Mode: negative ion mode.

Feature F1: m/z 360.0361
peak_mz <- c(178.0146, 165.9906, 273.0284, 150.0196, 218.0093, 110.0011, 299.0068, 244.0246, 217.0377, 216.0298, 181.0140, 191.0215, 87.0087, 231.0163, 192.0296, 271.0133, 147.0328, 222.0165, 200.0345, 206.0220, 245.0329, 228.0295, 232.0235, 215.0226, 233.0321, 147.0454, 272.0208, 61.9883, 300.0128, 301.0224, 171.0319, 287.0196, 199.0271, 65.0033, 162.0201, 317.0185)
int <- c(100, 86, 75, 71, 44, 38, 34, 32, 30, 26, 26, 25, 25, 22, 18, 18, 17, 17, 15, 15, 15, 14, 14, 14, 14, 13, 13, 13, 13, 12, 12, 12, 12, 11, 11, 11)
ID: Fragments with one fitting formula: 87.0087 C3H3O3-. CE 27.5.
